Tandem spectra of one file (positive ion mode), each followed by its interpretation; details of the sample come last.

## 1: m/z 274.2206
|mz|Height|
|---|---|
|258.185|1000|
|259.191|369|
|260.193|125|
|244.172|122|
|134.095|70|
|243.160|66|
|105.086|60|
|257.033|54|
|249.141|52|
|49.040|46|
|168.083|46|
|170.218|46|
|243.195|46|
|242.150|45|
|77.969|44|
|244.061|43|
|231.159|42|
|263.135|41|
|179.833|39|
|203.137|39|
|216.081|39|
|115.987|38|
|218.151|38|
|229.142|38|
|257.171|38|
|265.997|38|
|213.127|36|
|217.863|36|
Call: Best ion formula, uncertain: C18H28NO+. Estimated probability 0.66. It comes off at 421 s.
Peak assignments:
134.095: C9H12N+
258.185: C17H24NO+ (loss of CH4)

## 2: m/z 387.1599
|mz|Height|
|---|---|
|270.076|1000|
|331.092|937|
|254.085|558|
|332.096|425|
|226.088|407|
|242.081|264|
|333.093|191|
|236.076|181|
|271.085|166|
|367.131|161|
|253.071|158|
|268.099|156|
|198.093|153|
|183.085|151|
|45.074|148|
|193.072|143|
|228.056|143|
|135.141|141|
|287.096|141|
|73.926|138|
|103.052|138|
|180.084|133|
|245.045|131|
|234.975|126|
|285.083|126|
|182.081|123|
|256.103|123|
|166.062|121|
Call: Best ion formula, uncertain: C20H23N2O6+. A better scan would help confirm this. Estimated probability 0.63. It comes off at 328 s.
Peak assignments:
103.052: C3H7N2O2+
180.084: C6H14NO5+
182.081: C9H12NO3+
183.085: C6H15O6+
193.072: C7H13O6+
198.093: C13H12NO+
226.088: C14H12NO2+
242.081: C14H12NO3+
245.045: C13H9O5+
253.071: C12H13O6+
270.076: C15H12NO4+
271.085: C18H11N2O+
285.083: C15H13N2O4+
331.092: C16H15N2O6+ (loss of C4H8)
Candidates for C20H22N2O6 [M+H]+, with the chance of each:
COC(=O)c1c(C)nc(C)c(C(=O)OCC(C)C)c1-c1ccccc1[N+](=O)[O-] 0.35
none of these 0.65

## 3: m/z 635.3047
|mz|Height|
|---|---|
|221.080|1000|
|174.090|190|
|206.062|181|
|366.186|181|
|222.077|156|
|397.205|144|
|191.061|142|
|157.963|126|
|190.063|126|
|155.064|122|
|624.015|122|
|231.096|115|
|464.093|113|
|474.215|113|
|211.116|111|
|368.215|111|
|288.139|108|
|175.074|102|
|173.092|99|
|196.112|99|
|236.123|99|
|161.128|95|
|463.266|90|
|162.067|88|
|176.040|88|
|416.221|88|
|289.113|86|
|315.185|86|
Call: [M+H]+ of C35H42N2O9; probably rescinnamine, COC(=O)C1C2CC3c4[nH]c5cc(OC)ccc5c4CCN3CC2CC(OC(=O)C=Cc2cc(OC)c(OC)c(OC)c2)C1OC or a near isomer. A better scan would help confirm this. Estimated probability 0.72. It comes off at 270 s.
Peak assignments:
155.064: C3H11N2O5+
161.128: C7H17N2O2+
173.092: C7H13N2O3+
174.090: C11H12NO+
175.074: C11H11O2+
190.063: C14H8N+
191.061: C13H7N2+
196.112: C14H14N+
206.062: C14H8NO+
211.116: C8H19O6+
221.080: C12H13O4+
222.077: C11H12NO4+
231.096: C9H15N2O5+
288.139: C20H18NO+
315.185: C22H23N2+
416.221: C27H30NO3+
464.093: C24H18NO9+
474.215: C25H32NO8+
Candidates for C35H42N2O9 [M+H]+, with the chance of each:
rescinnamine, COC(=O)C1C2CC3c4[nH]c5cc(OC)ccc5c4CCN3CC2CC(OC(=O)C=Cc2cc(OC)c(OC)c(OC)c2)C1OC 0.42
none of these 0.58

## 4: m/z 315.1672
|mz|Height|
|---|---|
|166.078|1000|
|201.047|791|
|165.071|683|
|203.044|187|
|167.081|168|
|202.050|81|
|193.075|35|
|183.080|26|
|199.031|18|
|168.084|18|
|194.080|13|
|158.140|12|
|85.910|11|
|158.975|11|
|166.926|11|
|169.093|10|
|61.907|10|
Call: Reads as calcium adduct ion (CaC18H27O2+). A better scan would help confirm this. Estimated probability 0.56. It comes off at 248 s.

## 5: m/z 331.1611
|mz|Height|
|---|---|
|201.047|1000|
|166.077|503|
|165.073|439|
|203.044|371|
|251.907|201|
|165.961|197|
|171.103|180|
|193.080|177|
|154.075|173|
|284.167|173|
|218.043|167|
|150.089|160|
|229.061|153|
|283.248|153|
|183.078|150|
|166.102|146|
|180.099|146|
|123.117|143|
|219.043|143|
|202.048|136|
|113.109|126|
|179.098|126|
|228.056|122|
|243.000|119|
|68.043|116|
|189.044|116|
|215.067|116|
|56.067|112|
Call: Best ion formula, uncertain: C19H24ClN2O+. Much of the strong signal is not assigned to this ion. It comes off at 258 s.

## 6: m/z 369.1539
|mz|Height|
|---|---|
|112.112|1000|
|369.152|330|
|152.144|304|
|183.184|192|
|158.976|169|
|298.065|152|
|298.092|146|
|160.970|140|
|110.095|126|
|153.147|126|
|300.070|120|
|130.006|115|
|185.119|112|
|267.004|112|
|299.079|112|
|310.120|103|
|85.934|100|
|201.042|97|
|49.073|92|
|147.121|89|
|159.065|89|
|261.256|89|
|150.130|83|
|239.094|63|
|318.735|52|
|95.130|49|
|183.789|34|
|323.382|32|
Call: Tentatively CN(C(=O)Cc1ccc(Cl)c(Cl)c1)C1CCCCC1N1CCCC1 (C19H26Cl2N2O, [M+H]+). Estimated probability 0.58. It comes off at 200 s.
Peak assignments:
110.095: C7H12N+
112.112: C7H14N+
130.006: C5H5ClNO+
152.144: C10H18N+
158.976: C7H5Cl2+
183.184: C11H23N2+
369.152: precursor
Candidates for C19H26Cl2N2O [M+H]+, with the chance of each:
CN(C(=O)Cc1ccc(Cl)c(Cl)c1)C1CCCCC1N1CCCC1 0.58
none of these 0.42

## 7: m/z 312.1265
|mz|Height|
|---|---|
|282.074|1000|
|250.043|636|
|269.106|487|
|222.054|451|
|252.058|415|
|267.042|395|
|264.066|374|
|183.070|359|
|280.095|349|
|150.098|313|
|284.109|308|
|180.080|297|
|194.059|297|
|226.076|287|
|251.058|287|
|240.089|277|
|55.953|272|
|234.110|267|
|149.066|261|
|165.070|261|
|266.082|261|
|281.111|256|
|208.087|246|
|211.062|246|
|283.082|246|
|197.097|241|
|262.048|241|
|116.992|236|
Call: Best ion formula, uncertain: C18H18NO4+. A better scan would help confirm this. Estimated probability 0.74. It comes off at 276 s.
Peak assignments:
165.070: C13H9+
180.080: C13H10N+
194.059: C13H8NO+
197.097: C14H13O+
222.054: C14H8NO2+ (loss of C4H10O2)
264.066: C16H10NO3+ (loss of C2H8O)
266.082: C16H12NO3+ (loss of C2H6O)
280.095: C17H14NO3+ (loss of CH4O)
282.074: C16H12NO4+ (loss of C2H6)
Candidates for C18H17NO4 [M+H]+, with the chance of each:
3-[(2,4,6-trimethoxyphenyl)methylidene]-1H-indol-2-one, COc1cc(OC)c(C=C2C(=O)Nc3ccccc32)c(OC)c1 0.06
3-[(2,4,5-trimethoxyphenyl)methylidene]-1H-indol-2-one, COc1cc(OC)c(OC)cc1C=C1C(=O)Nc2ccccc21 0.06
none of these 0.88

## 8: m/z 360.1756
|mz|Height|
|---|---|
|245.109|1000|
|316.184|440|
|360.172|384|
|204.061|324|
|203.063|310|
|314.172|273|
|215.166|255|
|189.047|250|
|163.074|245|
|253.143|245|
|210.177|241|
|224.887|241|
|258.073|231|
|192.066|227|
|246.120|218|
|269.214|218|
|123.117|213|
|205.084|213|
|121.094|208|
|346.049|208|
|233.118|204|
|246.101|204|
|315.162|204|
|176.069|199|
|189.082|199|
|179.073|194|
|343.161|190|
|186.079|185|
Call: Tentatively Enrofloxacin, CCN1CCN(c2cc3c(cc2F)c(=O)c(C(=O)O)cn3C2CC2)CC1 (C19H22FN3O3, [M+H]+). Class: Quinolines and derivatives. A better scan would help confirm this. Estimated probability 0.51. It comes off at 186 s.
Peak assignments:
123.117: C9H15+
176.069: C10H10NO2+
189.047: C10H6FN2O+
189.082: C11H10FN2+
192.066: C10H10NO3+
203.063: C11H8FN2O+
205.084: C12H13O3+
233.118: C14H17O3+
316.184: C18H23FN3O+ (loss of CO2)
360.172: precursor
Candidates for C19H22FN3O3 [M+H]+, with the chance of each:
Enrofloxacin, CCN1CCN(c2cc3c(cc2F)c(=O)c(C(=O)O)cn3C2CC2)CC1 0.51
Grepafloxacin, Cc1c(F)c(N2CCNC(C)C2)cc2c1c(=O)c(C(=O)O)cn2C1CC1 0.18
CCN1CCN(c2cc3c(c(C(=O)O)c2F)c(=O)ccn3C2CC2)CC1 0.03
none of these 0.28

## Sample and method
MS platform: maXis
Dose: 10 µM
Run type: standard
Extract: methanol
Data set: NIH Pharmacologically Active Library
MassIVE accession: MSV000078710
